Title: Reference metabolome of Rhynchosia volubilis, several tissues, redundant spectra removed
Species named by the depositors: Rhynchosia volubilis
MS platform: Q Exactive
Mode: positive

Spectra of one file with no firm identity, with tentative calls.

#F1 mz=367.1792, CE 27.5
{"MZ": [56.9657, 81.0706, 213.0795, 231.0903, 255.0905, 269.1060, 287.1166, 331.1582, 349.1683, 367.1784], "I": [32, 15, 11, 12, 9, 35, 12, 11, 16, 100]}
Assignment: Likely metal adduct ion.

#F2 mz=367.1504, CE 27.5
{"MZ": [94.0658, 122.0604, 140.0708, 154.0501, 162.0915, 178.0502, 180.1024, 208.0971, 210.0761, 335.1240], "I": [29, 69, 75, 67, 21, 84, 19, 75, 18, 100], "annotation": ["C6H8N+", "C7H8NO+", "C7H10NO2+", "C7H8NO3+", "C10H12NO+", "C9H8NO3+", "C10H14NO2+", "C11H14NO3+", "C10H12NO4+", "C16H19N2O6+"]}
Assignment: Ion C17H23N2O7+, likely [M+H]+ of C17H22N2O7; structure open.

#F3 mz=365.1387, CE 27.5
{"MZ": [69.0707, 153.0184, 157.0650, 171.0291, 171.0444, 179.0342, 183.0443, 221.0961, 291.0653, 365.1387], "I": [59, 100, 23, 20, 25, 23, 17, 14, 88, 27], "annotation": ["C5H9+", "C7H5O4+", "C11H9O+", "C7H7O5+", "C11H7O2+", "C9H7O4+", "C12H7O2+", "C16H13O+", "C18H11O4+", "C22H21O5+ (precursor)"]}
Assignment: Ion C22H21O5+, likely [M+H]+ of C22H20O5; structure open.
Structure candidates for C22H20O5 [M+H]+, most likely first: 48% Abyssinoflavanone vi, CC(C)=CCc1cc(C2CC(=O)c3c(O)cc(O)cc3O2)cc2ccoc12; 52% not listed

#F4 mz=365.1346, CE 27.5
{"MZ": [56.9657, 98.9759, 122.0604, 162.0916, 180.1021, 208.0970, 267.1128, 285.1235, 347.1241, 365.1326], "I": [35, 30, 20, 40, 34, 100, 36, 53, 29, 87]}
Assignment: Losses from the precursor: H2O to 347.1241. Ranked ion formulas (unconfirmed): C17H21N2O7+ (score 0.76, explains 69%). The first would be C17H20N2O7 as [M+H]+. If C17H21N2O7+: fragments: 347.1241 C17H19N2O6+, 285.1235 C16H17N2O3+, 267.1128 C16H15N2O2+, 208.0970 C11H14NO3+, 180.1021 C10H14NO2+, 162.0916 C10H12NO+, 122.0604 C7H8NO+. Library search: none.

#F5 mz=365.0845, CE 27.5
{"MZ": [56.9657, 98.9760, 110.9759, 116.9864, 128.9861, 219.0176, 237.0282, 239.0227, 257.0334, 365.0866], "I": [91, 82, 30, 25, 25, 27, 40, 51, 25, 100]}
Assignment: Reads as calcium adduct ion (CaC9H22N2O9Na+).

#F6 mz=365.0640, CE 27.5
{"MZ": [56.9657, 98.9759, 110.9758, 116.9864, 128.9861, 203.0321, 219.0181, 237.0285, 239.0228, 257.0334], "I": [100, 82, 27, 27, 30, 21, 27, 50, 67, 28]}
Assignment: Reads as calcium adduct ion (CaC11H19NO10+).

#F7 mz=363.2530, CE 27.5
{"MZ": [55.0551, 67.0551, 69.0707, 81.0706, 95.0861, 109.0289, 151.0391, 265.1803, 319.2268, 363.2531], "I": [8, 9, 9, 11, 10, 9, 46, 9, 100, 34], "annotation": ["C4H7+", "C5H7+", "C5H9+", "C6H9+", "C7H11+", "C6H5O2+", "C8H7O3+", "C16H25O3+", "C20H31O3+", "C22H35O4+ (precursor)"]}
Assignment: Ion C22H35O4+, likely [M+H]+ of C22H34O4; structure open.

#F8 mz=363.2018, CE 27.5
{"MZ": [55.0551, 67.0550, 81.0707, 95.0861, 98.9758, 105.0706, 123.1174, 147.1170, 165.1274, 183.1387], "I": [31, 35, 70, 44, 25, 25, 100, 49, 65, 41], "annotation": ["C4H7+", "C5H7+", "C6H9+", "C7H11+", "", "C8H9+", "C9H15+", "C11H15+", "C11H17O+", "C11H19O2+"]}
Assignment: Ion C17H31O8+, likely [M+H]+ of C17H30O8; structure open.
